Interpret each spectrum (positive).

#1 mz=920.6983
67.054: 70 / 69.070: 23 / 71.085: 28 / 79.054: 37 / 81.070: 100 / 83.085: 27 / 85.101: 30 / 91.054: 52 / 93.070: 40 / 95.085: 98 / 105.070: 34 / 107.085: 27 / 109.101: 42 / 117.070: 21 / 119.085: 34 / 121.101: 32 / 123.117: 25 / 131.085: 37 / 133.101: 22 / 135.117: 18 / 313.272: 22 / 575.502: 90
By mass alone: 135.117 C10H15+, 133.101 C10H13+, 131.085 C10H11+, 123.117 C9H15+, 121.101 C9H13+, 119.085 C9H11+, 117.070 C9H9+, 109.101 C8H13+, 107.085 C8H11+, 105.070 C8H9+, 95.085 C7H11+, 93.070 C7H9+, 91.054 C7H7+, 85.101 C6H13+, 83.085 C6H11+, 81.070 C6H9+, 79.054 C6H7+, 71.085 C5H11+, 69.070 C5H9+, 67.054 C5H7+. Formula: undetermined. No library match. Energy setting: 27.5.

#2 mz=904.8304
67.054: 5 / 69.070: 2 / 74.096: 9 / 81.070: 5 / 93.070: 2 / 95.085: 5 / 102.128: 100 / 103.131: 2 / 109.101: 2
Tentative composition C57H110NO6+. Confidence 0.86. Energy setting: 27.5.
Annotated peaks: 95.085 = C7H11+; 81.070 = C6H9+; 67.054 = C5H7+

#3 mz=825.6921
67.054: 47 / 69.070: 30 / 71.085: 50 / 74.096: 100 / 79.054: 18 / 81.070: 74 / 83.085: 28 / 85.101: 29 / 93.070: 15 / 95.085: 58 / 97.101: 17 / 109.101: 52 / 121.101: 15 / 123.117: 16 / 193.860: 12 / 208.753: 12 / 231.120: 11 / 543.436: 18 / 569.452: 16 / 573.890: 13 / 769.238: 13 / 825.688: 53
By mass alone: 123.117 C9H15+, 121.101 C9H13+, 109.101 C8H13+, 97.101 C7H13+, 95.085 C7H11+, 93.070 C7H9+, 85.101 C6H13+, 83.085 C6H11+, 81.070 C6H9+, 79.054 C6H7+, 74.096 C4H12N+, 71.085 C5H11+, 69.070 C5H9+, 67.054 C5H7+. Formula: undetermined. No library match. Energy setting: 27.5.

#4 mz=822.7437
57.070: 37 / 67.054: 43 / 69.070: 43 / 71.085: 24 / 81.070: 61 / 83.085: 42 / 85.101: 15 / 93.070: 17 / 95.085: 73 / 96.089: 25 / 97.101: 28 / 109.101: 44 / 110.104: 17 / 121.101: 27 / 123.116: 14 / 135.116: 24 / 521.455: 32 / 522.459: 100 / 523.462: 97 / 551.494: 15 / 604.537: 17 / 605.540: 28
Composition C51H98NO6+; not identified further. Likely class: Glycerolipids. What was isolated is the M+2 isotope of that ion. Confidence 0.91. Energy setting: 27.5.

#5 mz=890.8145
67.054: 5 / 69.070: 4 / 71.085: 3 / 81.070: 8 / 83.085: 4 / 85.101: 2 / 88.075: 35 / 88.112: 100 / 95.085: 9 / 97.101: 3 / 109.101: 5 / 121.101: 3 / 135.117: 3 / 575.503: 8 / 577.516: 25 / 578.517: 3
Tentative composition C56H108NO6+. Confidence 0.60. Energy setting: 27.5.
Annotated peaks: 577.516 = C37H69O4+; 575.503 = C37H67O4+; 109.101 = C8H13+; 95.085 = C7H11+; 83.085 = C6H11+; 81.070 = C6H9+; 67.054 = C5H7+

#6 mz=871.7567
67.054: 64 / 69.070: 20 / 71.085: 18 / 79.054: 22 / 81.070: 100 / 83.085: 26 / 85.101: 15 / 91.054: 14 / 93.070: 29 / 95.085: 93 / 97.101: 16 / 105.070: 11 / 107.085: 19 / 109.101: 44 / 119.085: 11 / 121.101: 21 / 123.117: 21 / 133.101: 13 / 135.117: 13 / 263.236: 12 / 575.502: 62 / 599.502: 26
Tentative composition C55H100NO6+. Energy setting: 27.5.

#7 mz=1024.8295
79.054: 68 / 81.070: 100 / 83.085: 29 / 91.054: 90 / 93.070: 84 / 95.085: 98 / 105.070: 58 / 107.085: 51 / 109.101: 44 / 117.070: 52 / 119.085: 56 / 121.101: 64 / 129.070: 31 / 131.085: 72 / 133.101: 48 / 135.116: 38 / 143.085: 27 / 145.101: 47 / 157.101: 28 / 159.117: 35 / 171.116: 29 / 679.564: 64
Tentative composition C67H110NO6+. Energy setting: 27.5.
Annotated peaks: 679.564 = C45H75O4+; 171.116 = C13H15+; 159.117 = C12H15+; 157.101 = C12H13+; 145.101 = C11H13+; 143.085 = C11H11+; 135.116 = C10H15+; 133.101 = C10H13+; 131.085 = C10H11+; 129.070 = C10H9+; 121.101 = C9H13+; 119.085 = C9H11+; 117.070 = C9H9+; 109.101 = C8H13+; 107.085 = C8H11+; 105.070 = C8H9+; 95.085 = C7H11+; 93.070 = C7H9+; 91.054 = C7H7+; 83.085 = C6H11+; 81.070 = C6H9+; 79.054 = C6H7+

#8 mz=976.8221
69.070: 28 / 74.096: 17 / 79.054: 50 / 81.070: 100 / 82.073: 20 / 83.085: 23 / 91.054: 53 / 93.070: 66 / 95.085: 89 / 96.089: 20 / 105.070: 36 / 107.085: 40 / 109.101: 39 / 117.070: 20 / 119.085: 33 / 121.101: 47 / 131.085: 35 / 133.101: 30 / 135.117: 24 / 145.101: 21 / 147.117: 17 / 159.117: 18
Tentative composition C63H108NO6+. Energy setting: 27.5.

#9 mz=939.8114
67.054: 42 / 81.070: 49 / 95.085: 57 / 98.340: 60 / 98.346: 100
Tentative composition C59H107N2O6+. This ion alone may not settle the call. Some main peaks are unassigned, so the spectrum may be mixed. Energy setting: 27.5.

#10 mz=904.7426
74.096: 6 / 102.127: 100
Tentative composition C57H100NaO6+. What was isolated is the M+1 isotope of that ion. Energy setting: 27.5.

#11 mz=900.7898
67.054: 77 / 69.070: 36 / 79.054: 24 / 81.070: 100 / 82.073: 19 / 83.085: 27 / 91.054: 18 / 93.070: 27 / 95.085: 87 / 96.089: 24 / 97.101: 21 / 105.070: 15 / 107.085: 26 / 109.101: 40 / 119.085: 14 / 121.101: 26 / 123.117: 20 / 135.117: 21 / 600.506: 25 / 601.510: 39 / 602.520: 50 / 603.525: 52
Tentative composition C57H104NO6+. Energy setting: 27.5.

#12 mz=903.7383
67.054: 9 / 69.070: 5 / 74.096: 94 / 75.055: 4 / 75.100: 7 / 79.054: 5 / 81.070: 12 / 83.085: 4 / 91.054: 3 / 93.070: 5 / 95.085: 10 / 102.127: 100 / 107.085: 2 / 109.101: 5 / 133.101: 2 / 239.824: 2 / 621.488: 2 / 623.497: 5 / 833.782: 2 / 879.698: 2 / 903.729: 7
Composition C57H100NaO6+; not identified further. This ion alone may not settle the call. Some main peaks are unassigned, so the spectrum may be mixed. Energy setting: 27.5.

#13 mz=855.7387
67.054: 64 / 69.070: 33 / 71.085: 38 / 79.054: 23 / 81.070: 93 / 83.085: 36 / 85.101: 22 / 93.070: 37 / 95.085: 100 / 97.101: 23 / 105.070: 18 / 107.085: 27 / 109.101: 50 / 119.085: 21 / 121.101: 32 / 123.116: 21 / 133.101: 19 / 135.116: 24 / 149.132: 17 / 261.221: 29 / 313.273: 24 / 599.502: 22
Tentative composition C55H99O6+. This ion alone may not settle the call. Confidence 0.63. Energy setting: 27.5.
Annotated peaks: 599.502 = C39H67O4+; 313.273 = C19H37O3+; 261.221 = C18H29O+; 149.132 = C11H17+; 135.116 = C10H15+; 133.101 = C10H13+; 123.116 = C9H15+; 121.101 = C9H13+; 119.085 = C9H11+; 109.101 = C8H13+; 107.085 = C8H11+; 105.070 = C8H9+; 97.101 = C7H13+; 95.085 = C7H11+; 93.070 = C7H9+; 85.101 = C6H13+; 83.085 = C6H11+; 81.070 = C6H9+; 79.054 = C6H7+; 71.085 = C5H11+; 69.070 = C5H9+; 67.054 = C5H7+

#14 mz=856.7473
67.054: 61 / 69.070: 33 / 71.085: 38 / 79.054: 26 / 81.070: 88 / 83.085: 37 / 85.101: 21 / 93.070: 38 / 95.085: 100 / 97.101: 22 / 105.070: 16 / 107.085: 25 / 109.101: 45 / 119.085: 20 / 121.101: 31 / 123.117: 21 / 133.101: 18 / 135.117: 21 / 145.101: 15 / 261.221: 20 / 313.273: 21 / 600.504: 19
By mass alone: 145.101 C11H13+, 135.117 C10H15+, 133.101 C10H13+, 123.117 C9H15+, 121.101 C9H13+, 119.085 C9H11+, 109.101 C8H13+, 107.085 C8H11+, 105.070 C8H9+, 97.101 C7H13+, 95.085 C7H11+, 93.070 C7H9+, 85.101 C6H13+, 83.085 C6H11+, 81.070 C6H9+, 79.054 C6H7+, 71.085 C5H11+, 69.070 C5H9+, 67.054 C5H7+. Formula: undetermined. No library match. Energy setting: 27.5.

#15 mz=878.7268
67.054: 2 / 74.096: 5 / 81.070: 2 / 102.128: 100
Tentative composition C55H98NaO6+. What was isolated is the M+1 isotope of that ion. Energy setting: 27.5.
